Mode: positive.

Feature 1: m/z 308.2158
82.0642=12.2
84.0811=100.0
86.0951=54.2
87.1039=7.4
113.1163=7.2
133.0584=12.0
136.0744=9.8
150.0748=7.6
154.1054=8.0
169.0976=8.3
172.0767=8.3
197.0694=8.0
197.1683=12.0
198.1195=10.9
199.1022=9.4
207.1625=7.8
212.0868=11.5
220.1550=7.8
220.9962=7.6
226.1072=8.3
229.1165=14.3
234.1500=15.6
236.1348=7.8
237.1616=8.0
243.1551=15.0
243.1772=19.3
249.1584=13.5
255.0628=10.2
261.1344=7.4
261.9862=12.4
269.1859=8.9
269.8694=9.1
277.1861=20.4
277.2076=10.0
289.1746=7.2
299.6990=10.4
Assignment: By mass alone: 86.0951 C5H12N+, 84.0811 C5H10N+. Often a marker: 86.0951 (leucine or isoleucine immonium), 84.0811 (lysine or pipecolate immonium); isomers are possible. RT = 364 s

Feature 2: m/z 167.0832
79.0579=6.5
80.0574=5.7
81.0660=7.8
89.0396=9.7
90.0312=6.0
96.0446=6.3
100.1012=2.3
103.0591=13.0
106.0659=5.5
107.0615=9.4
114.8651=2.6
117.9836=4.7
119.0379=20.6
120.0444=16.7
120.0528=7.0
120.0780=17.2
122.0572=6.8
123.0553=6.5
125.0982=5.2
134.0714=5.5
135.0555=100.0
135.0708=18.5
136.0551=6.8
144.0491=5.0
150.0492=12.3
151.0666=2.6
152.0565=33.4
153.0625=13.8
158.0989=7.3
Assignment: Ion C8H11N2O2+, likely [M+H]+ of C8H10N2O2; structure open. RT = 370 s.
Peak formulas, by exact mass: 135.0555: C7H7N2O+ (CH4O lost); 123.0553: C6H7N2O+ (C2H4O lost); 120.0444: C7H6NO+ (CH5NO lost); 107.0615: C6H7N2+ (C2H4O2 lost); 106.0659: C7H8N+ (CH3NO2 lost); 96.0446: C5H6NO+ (C3H5NO lost); 89.0396: C7H5+ (CH6N2O2 lost)

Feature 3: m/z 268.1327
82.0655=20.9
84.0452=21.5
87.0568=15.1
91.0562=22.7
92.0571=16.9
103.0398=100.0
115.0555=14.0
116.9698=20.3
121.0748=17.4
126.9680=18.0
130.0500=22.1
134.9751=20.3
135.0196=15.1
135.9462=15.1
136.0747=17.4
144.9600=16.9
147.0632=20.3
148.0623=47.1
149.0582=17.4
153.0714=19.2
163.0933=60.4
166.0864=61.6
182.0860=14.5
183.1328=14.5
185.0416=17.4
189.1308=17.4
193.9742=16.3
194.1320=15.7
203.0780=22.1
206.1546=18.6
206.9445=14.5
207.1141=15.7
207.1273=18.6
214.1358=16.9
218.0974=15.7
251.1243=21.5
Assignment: Mass differences fit C2H2O3 to 194.1320. By mass alone: 87.0568 C3H7N2O+, 84.0452 C4H6NO+. Often a marker: 84.0452 (glutamate or glutamine fragment); isomers are possible. RT = 377 s

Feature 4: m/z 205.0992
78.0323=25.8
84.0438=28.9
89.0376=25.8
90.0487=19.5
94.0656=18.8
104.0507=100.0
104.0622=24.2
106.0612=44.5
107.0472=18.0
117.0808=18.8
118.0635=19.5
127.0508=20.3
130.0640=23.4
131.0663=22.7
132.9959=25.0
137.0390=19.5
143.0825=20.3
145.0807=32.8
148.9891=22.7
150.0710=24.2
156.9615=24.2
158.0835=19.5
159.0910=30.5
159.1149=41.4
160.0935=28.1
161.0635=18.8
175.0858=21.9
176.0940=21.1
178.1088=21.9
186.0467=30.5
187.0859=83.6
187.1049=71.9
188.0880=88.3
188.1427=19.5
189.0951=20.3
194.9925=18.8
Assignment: Ion C11H13N2O2+, likely [M+H]+ of C11H12N2O2; structure open. Much of the strong signal is not assigned to this ion. RT = 343 s

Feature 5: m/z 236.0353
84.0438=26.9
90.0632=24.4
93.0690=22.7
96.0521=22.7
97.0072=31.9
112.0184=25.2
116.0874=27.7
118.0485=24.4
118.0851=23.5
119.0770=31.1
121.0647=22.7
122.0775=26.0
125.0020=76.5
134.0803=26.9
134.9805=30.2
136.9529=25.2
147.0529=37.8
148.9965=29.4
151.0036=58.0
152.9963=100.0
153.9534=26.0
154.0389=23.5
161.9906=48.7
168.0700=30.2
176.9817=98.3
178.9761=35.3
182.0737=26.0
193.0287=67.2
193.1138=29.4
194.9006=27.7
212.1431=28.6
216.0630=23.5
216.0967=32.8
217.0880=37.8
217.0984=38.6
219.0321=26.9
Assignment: Mass differences fit HNCO to 193.0287. RT = 363 s

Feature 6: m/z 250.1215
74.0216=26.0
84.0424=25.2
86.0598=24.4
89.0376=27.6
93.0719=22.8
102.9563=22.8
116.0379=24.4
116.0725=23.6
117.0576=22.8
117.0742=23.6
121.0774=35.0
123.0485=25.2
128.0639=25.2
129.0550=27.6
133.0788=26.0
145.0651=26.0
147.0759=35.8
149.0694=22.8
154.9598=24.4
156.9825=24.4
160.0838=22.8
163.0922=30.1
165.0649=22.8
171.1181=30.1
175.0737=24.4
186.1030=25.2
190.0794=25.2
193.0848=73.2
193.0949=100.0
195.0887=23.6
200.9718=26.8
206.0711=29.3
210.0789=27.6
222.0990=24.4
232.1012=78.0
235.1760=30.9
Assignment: Mass differences fit CH2O2 + H2O to 186.1030, C5H7NO3 to 121.0774. By mass alone: 116.0725 C5H10NO2+, 86.0598 C4H8NO+. RT = 375 s

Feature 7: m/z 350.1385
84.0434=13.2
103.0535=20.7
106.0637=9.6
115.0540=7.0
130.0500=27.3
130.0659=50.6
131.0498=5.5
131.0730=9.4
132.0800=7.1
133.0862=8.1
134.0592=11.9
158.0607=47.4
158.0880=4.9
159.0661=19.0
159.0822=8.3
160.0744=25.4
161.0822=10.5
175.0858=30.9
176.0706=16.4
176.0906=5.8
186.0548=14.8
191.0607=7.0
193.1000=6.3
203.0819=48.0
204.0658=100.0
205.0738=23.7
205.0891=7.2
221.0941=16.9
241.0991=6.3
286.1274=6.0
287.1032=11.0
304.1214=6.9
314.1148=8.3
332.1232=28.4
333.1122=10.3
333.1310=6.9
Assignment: Ion C16H20N3O6+, likely [M+H]+ of C16H19N3O6; structure open. RT = 362 s.
Possible structures for C16H19N3O6 [M+H]+ (probability): NC(CCC(=O)NC(Cc1c[nH]c2ccc(O)cc12)C(=O)O)C(=O)O 0.15; other 0.85
Peak formulas, by exact mass: 333.1122: C16H17N2O6+ (NH3 lost); 332.1232: C16H18N3O5+ (H2O lost); 314.1148: C16H16N3O4+ (2 H2O lost); 287.1032: C15H15N2O4+ (CH5NO2 lost); 241.0991: C14H13N2O2+; 221.0941: C11H13N2O3+; 204.0658: C11H10NO3+; 203.0819: C11H11N2O2+; 193.1000: C15H13+; 191.0607: C13H7N2+; 186.0548: C11H8NO2+; 176.0706: C10H10NO2+; 175.0858: C10H11N2O+; 161.0822: C7H13O4+; 160.0744: C10H10NO+; 159.0822: C11H11O+; 158.0607: C10H8NO+; 134.0592: C8H8NO+; 133.0862: C6H13O3+; 132.0800: C9H10N+; 131.0498: C9H7O+; 130.0659: C9H8N+; 130.0500: C5H8NO3+; 115.0540: C9H7+; 106.0637: C7H8N+; 103.0535: C8H7+; 84.0434: C4H6NO+

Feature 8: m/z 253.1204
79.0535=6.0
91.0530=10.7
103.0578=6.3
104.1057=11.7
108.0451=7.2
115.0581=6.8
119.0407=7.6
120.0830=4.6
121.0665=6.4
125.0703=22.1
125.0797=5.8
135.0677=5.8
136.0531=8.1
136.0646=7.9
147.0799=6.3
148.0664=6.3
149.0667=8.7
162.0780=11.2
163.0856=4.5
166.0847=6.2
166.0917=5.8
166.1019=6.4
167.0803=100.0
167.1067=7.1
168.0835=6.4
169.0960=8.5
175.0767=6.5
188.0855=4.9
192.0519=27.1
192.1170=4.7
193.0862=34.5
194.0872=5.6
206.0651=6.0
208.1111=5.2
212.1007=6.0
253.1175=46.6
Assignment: Tentative formulas, best first: C12H17N2O4+, score 0.54. The first would be C12H16N2O4 as [M+H]+. Assuming C12H17N2O4+: fragment formulas: 193.0862 C11H13O3+, 175.0767 C11H11O2+, 169.0960 C8H13N2O2+, 167.1067 C10H15O2+, 167.0803 C8H11N2O2+, 166.0847 C9H12NO2+, 163.0856 C9H11N2O+, 162.0780 C6H12NO4+, 147.0799 C10H11O+, 125.0703 C6H9N2O+, 121.0665 C8H9O+, 108.0451 C6H6NO+, 91.0530 C7H7+, 79.0535 C6H7+. RT = 349 s

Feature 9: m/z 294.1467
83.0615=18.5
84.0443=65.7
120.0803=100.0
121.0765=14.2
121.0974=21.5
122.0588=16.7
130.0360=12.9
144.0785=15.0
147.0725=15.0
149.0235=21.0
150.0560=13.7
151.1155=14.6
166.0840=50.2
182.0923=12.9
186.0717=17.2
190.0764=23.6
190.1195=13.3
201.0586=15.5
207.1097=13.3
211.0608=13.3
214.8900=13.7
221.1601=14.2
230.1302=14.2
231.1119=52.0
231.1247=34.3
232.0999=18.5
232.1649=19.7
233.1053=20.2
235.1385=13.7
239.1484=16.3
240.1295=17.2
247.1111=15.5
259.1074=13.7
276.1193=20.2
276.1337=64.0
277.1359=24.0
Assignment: Best ion formula, uncertain: C14H20N3O4+. RT = 366 s.
Possible structures for C14H19N3O4 [M+H]+ (probability): Gln-Phe, NC(=O)CCC(N)C(=O)NC(Cc1ccccc1)C(=O)O 0.14; Phenylalanyl-Gamma-glutamate, NC(CCC(=O)NC(=O)C(N)Cc1ccccc1)C(=O)O 0.04; other 0.82
Peak formulas, by exact mass: 276.1337: C14H18N3O3+ (H2O lost); 259.1074: C14H15N2O3+ (H2O + NH3 lost); 231.1119: C13H15N2O2+ (CH5NO2 lost); 230.1302: C13H16N3O+ (CH2O2 + H2O lost); 190.1195: C7H16N3O3+; 182.0923: C8H12N3O2+; 166.0840: C4H12N3O4+; 150.0560: C8H8NO2+; 149.0235: C8H5O3+; 122.0588: C7H8NO+; 121.0974: C4H13N2O2+; 121.0765: C7H9N2+; 120.0803: C8H10N+; 84.0443: C4H6NO+; 83.0615: C4H7N2+

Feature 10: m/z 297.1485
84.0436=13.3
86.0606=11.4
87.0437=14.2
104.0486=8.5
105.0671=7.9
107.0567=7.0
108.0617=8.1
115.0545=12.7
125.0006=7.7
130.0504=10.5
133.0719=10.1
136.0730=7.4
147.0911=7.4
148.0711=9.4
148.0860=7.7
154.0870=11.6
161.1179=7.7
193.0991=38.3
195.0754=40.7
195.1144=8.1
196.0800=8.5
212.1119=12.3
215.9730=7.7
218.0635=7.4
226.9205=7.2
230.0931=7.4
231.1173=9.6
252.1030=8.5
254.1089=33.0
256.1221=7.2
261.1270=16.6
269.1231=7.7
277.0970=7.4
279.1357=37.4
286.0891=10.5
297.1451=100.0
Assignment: Mass differences fit H2O to 279.1357, 2 H2O to 261.1270. By mass alone: 87.0437 C4H7O2+, 86.0606 C4H8NO+. RT = 350 s

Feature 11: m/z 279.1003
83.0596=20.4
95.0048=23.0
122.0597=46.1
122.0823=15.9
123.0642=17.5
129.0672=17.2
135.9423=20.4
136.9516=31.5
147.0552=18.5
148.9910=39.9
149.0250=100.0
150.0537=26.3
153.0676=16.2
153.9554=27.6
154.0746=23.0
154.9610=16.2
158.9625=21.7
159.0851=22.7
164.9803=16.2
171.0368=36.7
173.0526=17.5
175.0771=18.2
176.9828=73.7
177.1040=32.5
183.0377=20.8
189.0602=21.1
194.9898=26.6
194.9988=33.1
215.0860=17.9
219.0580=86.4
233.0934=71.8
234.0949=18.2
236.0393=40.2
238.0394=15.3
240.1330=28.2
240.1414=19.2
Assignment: Ion formula C13H15N2O5+; adduct and structure open. This ion alone may not settle the call. RT = 371 s

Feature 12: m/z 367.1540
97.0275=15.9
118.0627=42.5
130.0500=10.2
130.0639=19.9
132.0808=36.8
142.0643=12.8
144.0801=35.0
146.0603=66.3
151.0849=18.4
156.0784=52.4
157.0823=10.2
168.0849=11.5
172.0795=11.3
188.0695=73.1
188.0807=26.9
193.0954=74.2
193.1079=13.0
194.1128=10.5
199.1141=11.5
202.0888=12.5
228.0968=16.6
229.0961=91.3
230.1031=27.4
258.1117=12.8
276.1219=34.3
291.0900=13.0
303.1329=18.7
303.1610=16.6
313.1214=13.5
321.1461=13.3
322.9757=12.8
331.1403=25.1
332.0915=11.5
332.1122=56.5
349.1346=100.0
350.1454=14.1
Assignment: Ion C17H23N2O7+, likely [M+H]+ of C17H22N2O7; structure open. RT = 365 s.
Possible structures for C17H22N2O7 [M+H]+ (probability): 1-beta-D-Glucopyranosyl-L-tryptophan, NC(Cc1cn(C2OC(CO)C(O)C(O)C2O)c2ccccc12)C(=O)O 0.43; O=C(O)C(Cc1c[nH]c2ccccc12)NCC(=O)C(O)C(O)C(O)CO 0.07; NC(Cc1c[nH]c2ccccc12)C(=O)C(O)C(=O)C(O)C(O)C(O)CO 0.04; N-(1-Deoxy-1-fructosyl)tryptophan, O=C(O)C(Cc1c[nH]c2ccccc12)NCC1(O)OC(CO)C(O)C1O 0.04; other 0.42
Peak formulas, by exact mass: 332.1122: C17H18NO6+ (H2O + NH3 lost); 321.1461: C16H21N2O5+ (CH2O2 lost); 313.1214: C17H17N2O4+ (3 H2O lost); 303.1329: C16H19N2O4+ (CH2O2 + H2O lost); 291.0900: C15H15O6+ (C2H8N2O lost); 276.1219: C15H18NO4+ (C2H5NO3 lost); 258.1117: C15H16NO3+; 230.1031: C10H16NO5+; 229.0961: C13H13N2O2+; 202.0888: C12H12NO2+; 199.1141: C14H15O+; 193.1079: C8H17O5+; 188.0695: C11H10NO2+; 168.0849: C5H14NO5+; 151.0849: C8H11N2O+; 146.0603: C9H8NO+; 144.0801: C10H10N+; 142.0643: C10H8N+; 132.0808: C9H10N+; 130.0639: C9H8N+; 130.0500: C5H8NO3+; 97.0275: C5H5O2+

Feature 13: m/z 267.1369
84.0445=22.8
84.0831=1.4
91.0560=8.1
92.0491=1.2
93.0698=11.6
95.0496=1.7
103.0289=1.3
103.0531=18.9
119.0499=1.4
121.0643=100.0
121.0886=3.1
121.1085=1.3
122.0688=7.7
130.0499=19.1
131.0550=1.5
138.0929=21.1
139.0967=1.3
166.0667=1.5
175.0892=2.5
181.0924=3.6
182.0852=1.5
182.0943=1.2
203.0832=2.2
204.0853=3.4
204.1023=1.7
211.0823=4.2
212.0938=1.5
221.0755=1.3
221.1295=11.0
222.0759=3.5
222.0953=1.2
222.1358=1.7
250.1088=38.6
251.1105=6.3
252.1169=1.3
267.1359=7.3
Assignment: [M+H]+ of C13H18N2O4; best candidate, uncertain: gamma-glutamyltyramine, NC(CCC(=O)NCCc1ccc(O)cc1)C(=O)O. RT = 348 s.
Possible structures for C13H18N2O4 [M+H]+ (probability): gamma-glutamyltyramine, NC(CCC(=O)NCCc1ccc(O)cc1)C(=O)O 0.69; NC(=O)CCC(NCCc1ccc(O)cc1)C(=O)O 0.03; other 0.28
Peak formulas, by exact mass: 267.1359: C13H19N2O4+ precursor; 250.1088: C13H16NO4+ (NH3 lost); 221.1295: C12H17N2O2+ (CH2O2 lost); 138.0929: C8H12NO+; 130.0499: C5H8NO3+; 121.0643: C8H9O+; 103.0531: C8H7+; 93.0698: C7H9+; 91.0560: C7H7+; 84.0445: C4H6NO+

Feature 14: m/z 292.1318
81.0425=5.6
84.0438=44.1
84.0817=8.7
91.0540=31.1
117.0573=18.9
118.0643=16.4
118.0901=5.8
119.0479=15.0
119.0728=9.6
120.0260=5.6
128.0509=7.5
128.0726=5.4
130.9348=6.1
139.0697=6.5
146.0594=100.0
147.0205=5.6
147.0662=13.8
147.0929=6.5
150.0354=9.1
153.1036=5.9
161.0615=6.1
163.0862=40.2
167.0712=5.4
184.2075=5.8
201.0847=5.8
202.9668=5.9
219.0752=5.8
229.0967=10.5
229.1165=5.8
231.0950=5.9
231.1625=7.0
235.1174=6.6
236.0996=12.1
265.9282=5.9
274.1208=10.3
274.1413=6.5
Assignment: Best ion formula, uncertain: C14H18N3O4+. RT = 353 s.
Peak formulas, by exact mass: 274.1208: C14H16N3O3+ (H2O lost); 229.0967: C13H13N2O2+ (CH5NO2 lost); 219.0752: C11H11N2O3+ (C3H7NO lost); 167.0712: C9H11O3+; 163.0862: C9H11N2O+; 161.0615: C10H9O2+; 153.1036: C8H13N2O+; 147.0929: C9H11N2+; 147.0662: C6H11O4+; 146.0594: C9H8NO+; 139.0697: C3H11N2O4+; 128.0726: C6H10NO2+; 128.0509: C9H6N+; 118.0643: C8H8N+; 91.0540: C7H7+; 84.0817: C5H10N+; 84.0438: C4H6NO+

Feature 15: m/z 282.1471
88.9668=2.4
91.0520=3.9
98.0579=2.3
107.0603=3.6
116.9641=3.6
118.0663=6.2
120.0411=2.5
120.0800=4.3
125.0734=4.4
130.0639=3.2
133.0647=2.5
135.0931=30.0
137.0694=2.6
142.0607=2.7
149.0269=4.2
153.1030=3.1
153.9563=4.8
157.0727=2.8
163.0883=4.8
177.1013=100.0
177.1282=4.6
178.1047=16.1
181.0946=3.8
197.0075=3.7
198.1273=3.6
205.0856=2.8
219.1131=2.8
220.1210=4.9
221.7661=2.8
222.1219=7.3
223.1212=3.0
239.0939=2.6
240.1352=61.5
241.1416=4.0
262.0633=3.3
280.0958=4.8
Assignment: Tentative formulas, best first: C13H20N3O4+, score 0.33. Mass differences fit C2H2O to 240.1352. RT = 371 s

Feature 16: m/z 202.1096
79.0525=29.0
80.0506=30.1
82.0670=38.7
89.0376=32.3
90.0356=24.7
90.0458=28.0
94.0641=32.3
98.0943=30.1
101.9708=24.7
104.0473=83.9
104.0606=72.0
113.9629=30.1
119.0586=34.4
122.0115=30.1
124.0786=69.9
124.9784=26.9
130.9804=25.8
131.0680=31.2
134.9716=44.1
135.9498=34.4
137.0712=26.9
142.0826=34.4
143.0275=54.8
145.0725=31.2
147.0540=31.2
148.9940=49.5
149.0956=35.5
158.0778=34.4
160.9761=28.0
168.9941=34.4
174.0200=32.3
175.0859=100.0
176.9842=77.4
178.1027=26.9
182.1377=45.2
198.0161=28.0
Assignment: Ion formula C9H16NO4+; adduct and structure open. This ion alone may not settle the call. Much of the strong signal is not assigned to this ion. RT = 341 s
